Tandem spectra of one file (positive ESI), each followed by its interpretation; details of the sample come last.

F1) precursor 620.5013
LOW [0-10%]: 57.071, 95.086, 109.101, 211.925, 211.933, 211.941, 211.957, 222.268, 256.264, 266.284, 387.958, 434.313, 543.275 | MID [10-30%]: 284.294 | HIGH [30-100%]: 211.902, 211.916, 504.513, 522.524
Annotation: A weak lead: CerP 34:0;O2, C34H70NO6P, [M+H]+. Retention 11.7 min.

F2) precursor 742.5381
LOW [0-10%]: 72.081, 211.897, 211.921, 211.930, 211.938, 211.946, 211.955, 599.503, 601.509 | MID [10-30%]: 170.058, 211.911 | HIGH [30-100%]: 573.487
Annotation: Likely formula C41H76NO8P ([M+H]+, ion C41H77NO8P+). Class: Glycerophospholipids. Retention 12.5 min.
Peak assignments: 599.503 C39H67O4+ | 573.487 C37H65O4+ | 170.058 C4H13NO4P+ | 72.081 C4H10N+
Candidates for C41H76NO8P [M+H]+, with the chance of each: CCCCCC=CCC=CCCCCCCCC(=O)OCC(COP(=O)(O)OCCN(C)C)OC(=O)CCCCCCCC=CCCCCCC 0.07 | CCCCCC=CCC=CCCCCCCCC(=O)OC(COC(=O)CCCCCCCC=CCCCCCC)COP(=O)(O)OCCN(C)C 0.07 | not listed 0.86

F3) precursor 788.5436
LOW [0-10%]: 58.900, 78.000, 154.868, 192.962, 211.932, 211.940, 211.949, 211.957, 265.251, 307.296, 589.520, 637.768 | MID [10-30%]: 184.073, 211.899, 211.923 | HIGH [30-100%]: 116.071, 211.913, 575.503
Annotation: Likely formula C42H78NO10P ([M+H]+, ion C42H79NO10P+). Class: Glycerophospholipids. Retention 12.6 min.
Peak assignments: 575.503 C37H67O4+ | 184.073 C5H15NO4P+ | 116.071 C5H10NO2+
Candidates for C42H78NO10P [M+H]+, with the chance of each: CCCCCC=CCC=CCCCCCCCC(=O)OC(COC(=O)CCCCCCCCCCCCCCC)COP(=O)(O)OCCNC(C)C(=O)O 0.25 | not listed 0.75

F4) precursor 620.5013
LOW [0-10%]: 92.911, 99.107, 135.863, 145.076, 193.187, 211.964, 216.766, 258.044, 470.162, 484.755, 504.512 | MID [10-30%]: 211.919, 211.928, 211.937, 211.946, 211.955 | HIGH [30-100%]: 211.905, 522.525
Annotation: Composition C34H71NO6P+; not identified further. Much of the strong signal is not assigned to this ion. Retention 12.1 min.

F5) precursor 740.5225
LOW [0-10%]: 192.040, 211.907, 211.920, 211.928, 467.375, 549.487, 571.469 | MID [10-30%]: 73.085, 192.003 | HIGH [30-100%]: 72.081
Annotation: Best ion formula, uncertain: C41H75NO8P+. Retention 11.7 min.
Peak assignments: 72.081 C4H10N+

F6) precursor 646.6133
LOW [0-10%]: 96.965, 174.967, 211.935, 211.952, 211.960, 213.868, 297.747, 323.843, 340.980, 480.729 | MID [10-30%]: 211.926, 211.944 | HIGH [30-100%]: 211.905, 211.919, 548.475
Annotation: Reads as inorganic or metal-containing ion. Retention 11.9 min.

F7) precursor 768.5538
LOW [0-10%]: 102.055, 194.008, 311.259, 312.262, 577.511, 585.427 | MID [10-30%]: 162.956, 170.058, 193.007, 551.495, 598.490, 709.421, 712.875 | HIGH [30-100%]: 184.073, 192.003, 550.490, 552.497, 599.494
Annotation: Best ion formula, uncertain: C43H79NO8P+. Retention 11.7 min.

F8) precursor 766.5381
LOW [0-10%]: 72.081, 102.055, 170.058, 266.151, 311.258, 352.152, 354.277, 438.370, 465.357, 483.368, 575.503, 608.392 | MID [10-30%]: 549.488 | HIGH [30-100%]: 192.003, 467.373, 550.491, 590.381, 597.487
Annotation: Likely formula C43H76NO8P ([M+H]+, ion C43H77NO8P+). Class: Glycerophospholipids. Retention 11.9 min.
Peak assignments: 590.381 C30H57NO8P+ | 575.503 C37H67O4+ | 549.488 C35H65O4+ | 467.373 C28H51O5+ | 438.370 C23H53NO4P+ | 354.277 C17H41NO4P+ | 352.152 C14H27NO7P+ | 311.258 C19H35O3+ | 266.151 C11H25NO4P+ | 170.058 C4H13NO4P+ | 102.055 C4H8NO2+
Candidates for C43H76NO8P [M+H]+, with the chance of each: CCC=CCC=CCC=CCC=CCC=CCCCC(=O)OC(COC(=O)CCCCCCCCCCCCCCC)COP(=O)(O)OCCN(C)C 0.04 | CCCCCC=CCC=CCC=CCC=CCCCC(=O)OCC(COP(=O)(O)OCCN(C)C)OC(=O)CCCCCCCC=CCCCCCC 0.03 | CCC=CCC=CCC=CCC=CCCCCC(=O)OC(COC(=O)CCCCCCCC=CCCCCCCCC)COP(=O)(O)OCCN(C)C 0.03 | not listed 0.90

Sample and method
Organism: Saccharomyces cerevisiae
Instrument: Q Exactive
Method: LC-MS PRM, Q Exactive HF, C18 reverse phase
Material: yeast lipid extract spiked with target lipid standards
Project: MetaboLights MTBLS1376 - GNPS LipidCreator workbench to probe the lipidomic landscape - Targeted lipidomics analysis of S. cerevisiae to determine true and false identification
MassIVE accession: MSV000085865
